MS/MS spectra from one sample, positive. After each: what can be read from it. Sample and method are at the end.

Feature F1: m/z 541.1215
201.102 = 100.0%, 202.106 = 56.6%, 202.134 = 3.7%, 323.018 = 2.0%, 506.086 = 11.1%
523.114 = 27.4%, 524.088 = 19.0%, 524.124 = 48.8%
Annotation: Not annotated. Retention 0.1 min.

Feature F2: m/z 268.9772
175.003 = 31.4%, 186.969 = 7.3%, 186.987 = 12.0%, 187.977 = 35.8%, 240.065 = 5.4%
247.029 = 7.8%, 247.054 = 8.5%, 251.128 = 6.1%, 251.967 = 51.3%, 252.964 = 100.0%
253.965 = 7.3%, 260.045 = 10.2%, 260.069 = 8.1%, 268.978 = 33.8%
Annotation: Likely inorganic or metal-containing ion. Retention 0.1 min.

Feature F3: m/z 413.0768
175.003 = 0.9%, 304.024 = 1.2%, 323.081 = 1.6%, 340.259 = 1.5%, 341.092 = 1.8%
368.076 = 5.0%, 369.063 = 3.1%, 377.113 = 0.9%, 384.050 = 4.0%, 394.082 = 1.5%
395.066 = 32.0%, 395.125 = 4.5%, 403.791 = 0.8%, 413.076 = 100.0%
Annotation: Not annotated. Retention 0.2 min.

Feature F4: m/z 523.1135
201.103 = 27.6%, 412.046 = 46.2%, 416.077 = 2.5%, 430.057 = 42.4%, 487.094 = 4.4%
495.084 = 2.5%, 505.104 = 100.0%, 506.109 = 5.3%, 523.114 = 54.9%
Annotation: Unassigned. Retention 0.2 min.

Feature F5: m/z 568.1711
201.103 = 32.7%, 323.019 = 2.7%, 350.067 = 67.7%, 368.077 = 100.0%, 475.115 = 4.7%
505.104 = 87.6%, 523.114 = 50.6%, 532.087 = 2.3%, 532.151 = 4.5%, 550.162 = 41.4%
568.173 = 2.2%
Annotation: No annotation. Retention 0.2 min.

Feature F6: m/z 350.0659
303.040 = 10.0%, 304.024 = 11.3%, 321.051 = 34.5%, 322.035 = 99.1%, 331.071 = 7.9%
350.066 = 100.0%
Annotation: Not annotated. Retention 0.2 min.

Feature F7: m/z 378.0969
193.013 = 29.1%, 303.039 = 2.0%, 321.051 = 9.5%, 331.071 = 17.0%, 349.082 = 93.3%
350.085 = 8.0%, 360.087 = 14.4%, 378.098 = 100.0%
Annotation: Unknown. Retention 0.3 min.

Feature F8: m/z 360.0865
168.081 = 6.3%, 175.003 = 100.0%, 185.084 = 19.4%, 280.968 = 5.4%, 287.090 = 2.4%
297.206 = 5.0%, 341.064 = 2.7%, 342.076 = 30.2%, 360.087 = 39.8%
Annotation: Not annotated. Retention 0.3 min.

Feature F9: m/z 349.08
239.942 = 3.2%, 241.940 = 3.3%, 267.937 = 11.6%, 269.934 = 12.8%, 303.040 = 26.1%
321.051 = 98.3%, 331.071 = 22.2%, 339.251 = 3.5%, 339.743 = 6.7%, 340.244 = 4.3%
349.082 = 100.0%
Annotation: Not annotated. Retention 0.4 min.

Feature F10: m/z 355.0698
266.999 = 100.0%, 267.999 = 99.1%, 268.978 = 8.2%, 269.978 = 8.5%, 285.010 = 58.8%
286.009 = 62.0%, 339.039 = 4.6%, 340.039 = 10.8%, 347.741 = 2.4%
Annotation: Likely siloxane background ion. Retention 0.5 min.

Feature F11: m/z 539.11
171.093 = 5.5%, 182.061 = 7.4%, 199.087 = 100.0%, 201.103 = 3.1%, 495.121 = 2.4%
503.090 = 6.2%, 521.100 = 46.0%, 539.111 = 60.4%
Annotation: No annotation. Retention 0.5 min.

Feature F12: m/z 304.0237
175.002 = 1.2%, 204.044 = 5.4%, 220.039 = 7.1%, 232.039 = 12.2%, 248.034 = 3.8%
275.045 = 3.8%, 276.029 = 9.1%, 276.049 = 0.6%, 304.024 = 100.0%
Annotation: Likely metal adduct ion. Retention 0.5 min.

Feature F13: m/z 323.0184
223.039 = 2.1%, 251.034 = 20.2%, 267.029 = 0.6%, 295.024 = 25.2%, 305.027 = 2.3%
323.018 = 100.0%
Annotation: Unassigned. Retention 0.8 min.

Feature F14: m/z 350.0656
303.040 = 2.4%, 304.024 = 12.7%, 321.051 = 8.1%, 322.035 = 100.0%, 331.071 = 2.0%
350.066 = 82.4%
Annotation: Not annotated. Retention 0.8 min.

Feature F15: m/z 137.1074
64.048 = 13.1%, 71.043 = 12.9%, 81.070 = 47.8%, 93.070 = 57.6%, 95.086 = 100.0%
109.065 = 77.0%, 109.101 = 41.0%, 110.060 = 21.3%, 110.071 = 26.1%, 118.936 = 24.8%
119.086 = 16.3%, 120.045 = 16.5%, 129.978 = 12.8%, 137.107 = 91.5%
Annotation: Low-mass fragments fit 109.101 C8H13+, 95.086 C7H11+, 93.070 C7H9+, 81.070 C6H9+. Retention 0.8 min.

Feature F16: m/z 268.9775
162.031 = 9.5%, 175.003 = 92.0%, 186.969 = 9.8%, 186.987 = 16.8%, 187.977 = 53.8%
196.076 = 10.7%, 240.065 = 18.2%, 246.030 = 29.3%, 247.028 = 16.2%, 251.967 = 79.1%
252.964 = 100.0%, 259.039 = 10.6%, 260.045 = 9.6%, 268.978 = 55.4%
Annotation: Likely inorganic or metal-containing ion. Retention 0.9 min.

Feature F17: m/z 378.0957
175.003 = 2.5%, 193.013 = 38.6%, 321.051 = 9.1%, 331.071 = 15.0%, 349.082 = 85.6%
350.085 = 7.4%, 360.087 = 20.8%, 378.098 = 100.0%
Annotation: No confident match or formula. Retention 0.9 min.

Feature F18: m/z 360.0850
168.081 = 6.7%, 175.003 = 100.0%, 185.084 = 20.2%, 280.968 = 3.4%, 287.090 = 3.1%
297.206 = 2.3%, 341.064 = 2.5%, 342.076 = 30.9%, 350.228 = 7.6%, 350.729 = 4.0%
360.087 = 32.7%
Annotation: No confident match or formula. Retention 0.9 min.

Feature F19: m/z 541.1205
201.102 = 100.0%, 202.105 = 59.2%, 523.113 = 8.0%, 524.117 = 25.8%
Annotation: Unknown. Retention 1.1 min.

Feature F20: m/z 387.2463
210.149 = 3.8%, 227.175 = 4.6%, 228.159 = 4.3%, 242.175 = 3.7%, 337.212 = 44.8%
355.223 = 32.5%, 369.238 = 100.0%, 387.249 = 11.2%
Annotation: Not annotated. Retention 1.1 min.

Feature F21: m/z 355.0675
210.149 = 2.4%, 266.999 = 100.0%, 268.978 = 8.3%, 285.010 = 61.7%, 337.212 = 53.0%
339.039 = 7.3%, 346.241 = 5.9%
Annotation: Likely siloxane background ion. Retention 1.2 min.

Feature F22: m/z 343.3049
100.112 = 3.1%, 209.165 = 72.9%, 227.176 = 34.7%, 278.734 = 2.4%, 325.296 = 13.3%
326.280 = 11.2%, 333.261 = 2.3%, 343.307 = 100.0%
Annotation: No confident match or formula. Retention 1.2 min.

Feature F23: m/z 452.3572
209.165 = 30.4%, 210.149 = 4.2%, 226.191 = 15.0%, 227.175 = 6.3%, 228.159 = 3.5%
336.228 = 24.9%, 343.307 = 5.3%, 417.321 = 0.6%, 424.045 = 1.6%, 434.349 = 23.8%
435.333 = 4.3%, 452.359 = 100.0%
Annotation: Unknown. Retention 1.2 min.

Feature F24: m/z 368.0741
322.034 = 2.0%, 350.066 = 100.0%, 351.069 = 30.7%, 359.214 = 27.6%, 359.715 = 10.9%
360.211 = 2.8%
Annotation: No annotation. Retention 1.3 min.

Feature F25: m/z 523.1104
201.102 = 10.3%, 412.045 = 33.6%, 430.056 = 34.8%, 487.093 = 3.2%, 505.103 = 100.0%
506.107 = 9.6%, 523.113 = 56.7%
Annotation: No annotation. Retention 1.3 min.

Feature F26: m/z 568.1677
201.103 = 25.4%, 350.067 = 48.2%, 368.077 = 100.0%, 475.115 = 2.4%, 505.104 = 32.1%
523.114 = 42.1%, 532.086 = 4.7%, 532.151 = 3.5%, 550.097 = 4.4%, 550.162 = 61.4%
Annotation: Unknown. Retention 1.3 min.

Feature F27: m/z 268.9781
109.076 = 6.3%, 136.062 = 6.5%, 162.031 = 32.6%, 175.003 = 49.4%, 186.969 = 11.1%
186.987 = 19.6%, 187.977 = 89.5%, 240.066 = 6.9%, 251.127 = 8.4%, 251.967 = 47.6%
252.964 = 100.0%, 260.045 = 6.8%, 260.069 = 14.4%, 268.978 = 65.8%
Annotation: Likely inorganic or metal-containing ion. Retention 1.6 min.

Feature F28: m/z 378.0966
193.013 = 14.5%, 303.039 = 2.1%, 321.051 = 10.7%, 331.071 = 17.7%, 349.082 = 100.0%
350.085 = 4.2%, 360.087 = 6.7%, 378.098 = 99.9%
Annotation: No confident match or formula. Retention 1.6 min.

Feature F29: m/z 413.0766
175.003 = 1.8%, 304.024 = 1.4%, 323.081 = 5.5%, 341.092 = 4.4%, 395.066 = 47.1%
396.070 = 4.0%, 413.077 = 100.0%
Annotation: No confident match or formula. Retention 1.7 min.

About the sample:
Source given for the study: environmental samples
Mass spectrometer: LTQ Orbitrap Velos Pro
Preparation in this study: Filtered stream water, nano-HPLC on in-house C18 column (ACN/water/formic acid gradient), LTQ Orbitrap Velos Pro, positive ESI, data-dependent top 5 CID MS2.
Treatment: DBNPA biocide
Microcosm type: abiotic
Time: day 14
Material: stream water
Setting: Alex Branch stream
Health: hydraulic fracturing impacted
Data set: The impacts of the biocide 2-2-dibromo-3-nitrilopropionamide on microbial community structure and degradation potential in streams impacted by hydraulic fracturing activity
